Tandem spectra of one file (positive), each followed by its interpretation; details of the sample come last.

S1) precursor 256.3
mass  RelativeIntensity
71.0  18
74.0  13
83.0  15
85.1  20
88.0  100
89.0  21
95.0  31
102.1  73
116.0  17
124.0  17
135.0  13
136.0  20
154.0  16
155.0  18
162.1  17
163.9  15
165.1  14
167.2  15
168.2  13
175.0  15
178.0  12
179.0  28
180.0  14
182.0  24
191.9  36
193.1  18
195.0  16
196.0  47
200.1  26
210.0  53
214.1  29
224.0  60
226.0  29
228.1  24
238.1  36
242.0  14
Best ion formula, uncertain: C16H34NO+. RT = 2028 s

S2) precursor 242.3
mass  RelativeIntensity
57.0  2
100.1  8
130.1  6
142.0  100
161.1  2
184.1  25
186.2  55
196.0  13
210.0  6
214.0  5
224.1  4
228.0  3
Best ion formula, uncertain: C16H36N+. RT = 2034 s

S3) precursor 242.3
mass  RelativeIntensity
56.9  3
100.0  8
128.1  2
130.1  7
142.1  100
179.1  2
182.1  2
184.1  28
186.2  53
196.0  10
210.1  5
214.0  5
Best ion formula, uncertain: C16H36N+. RT = 2041 s

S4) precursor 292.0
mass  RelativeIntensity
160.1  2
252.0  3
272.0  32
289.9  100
Reads as inorganic or metal-containing ion. Estimated probability 0.65. RT = 2049 s

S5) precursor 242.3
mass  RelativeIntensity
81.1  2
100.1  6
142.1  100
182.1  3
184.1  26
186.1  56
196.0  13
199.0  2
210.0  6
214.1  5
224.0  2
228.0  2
Best ion formula, uncertain: C16H36N+. RT = 2054 s

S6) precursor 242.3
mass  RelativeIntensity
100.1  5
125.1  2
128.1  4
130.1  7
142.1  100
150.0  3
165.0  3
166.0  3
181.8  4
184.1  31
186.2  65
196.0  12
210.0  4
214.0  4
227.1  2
Best ion formula, uncertain: C16H36N+. RT = 2061 s

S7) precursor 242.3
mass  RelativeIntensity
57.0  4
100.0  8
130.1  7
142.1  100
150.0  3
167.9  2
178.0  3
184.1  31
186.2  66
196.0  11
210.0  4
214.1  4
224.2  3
Best ion formula, uncertain: C16H36N+. RT = 2067 s

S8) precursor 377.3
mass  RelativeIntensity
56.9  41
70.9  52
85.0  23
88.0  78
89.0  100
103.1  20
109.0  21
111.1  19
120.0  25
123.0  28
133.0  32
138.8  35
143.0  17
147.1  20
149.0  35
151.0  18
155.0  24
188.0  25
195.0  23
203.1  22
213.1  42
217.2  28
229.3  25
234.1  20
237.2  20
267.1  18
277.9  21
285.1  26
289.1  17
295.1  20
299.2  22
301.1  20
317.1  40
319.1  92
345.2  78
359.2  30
Best ion formula, uncertain: C21H45O5+. The call may need more than this one scan. RT = 2068 s

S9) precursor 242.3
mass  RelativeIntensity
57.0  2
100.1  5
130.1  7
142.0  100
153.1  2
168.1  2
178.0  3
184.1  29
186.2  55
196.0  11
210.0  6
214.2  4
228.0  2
Best ion formula, uncertain: C16H36N+. RT = 2074 s

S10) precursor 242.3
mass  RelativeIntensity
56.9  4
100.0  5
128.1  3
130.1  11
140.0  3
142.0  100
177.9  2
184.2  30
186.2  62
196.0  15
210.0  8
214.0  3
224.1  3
Best ion formula, uncertain: C16H36N+. RT = 2081 s

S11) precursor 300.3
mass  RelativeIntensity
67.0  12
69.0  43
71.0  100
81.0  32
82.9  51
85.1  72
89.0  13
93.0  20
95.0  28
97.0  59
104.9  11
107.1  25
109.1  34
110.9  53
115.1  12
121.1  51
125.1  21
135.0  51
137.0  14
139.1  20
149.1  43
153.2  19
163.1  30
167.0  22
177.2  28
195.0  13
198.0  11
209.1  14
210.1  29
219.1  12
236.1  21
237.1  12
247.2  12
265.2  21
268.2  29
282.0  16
Best ion formula, uncertain: C17H34NO3+. RT = 2083 s

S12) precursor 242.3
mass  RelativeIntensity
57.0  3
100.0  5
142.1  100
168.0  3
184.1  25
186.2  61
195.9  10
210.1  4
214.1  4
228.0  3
Best ion formula, uncertain: C16H36N+. RT = 2087 s

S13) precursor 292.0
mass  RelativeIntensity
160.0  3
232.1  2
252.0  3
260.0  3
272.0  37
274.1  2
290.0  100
Reads as inorganic or metal-containing ion. Estimated probability 0.65. RT = 2090 s

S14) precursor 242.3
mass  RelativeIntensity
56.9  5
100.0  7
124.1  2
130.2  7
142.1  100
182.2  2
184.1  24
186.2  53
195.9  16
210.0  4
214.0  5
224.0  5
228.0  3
Best ion formula, uncertain: C16H36N+. RT = 2096 s

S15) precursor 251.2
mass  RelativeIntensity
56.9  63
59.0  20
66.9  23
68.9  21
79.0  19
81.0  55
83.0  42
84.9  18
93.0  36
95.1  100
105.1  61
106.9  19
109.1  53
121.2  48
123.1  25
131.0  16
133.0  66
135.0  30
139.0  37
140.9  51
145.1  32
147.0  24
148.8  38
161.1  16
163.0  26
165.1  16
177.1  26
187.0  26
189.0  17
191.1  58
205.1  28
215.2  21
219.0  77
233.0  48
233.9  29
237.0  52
Best ion formula, uncertain: C16H27O2+. RT = 2097 s

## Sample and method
Source given for the study: grassland soil
Mass spectrometer: Orbitrap Fusion
Preparation in this study: Soil extracted with water; analysed by LC-MS on an Orbitrap Fusion.
Study design: Water extract of grassland soil from a prairie biological station was analysed by LC-MS as a tutorial dataset.
Extract: water
Material: soil
Method: Orbitrap Fusion
Setting: prairie grassland
Dataset: Konza Prairie soil LCMS analysis
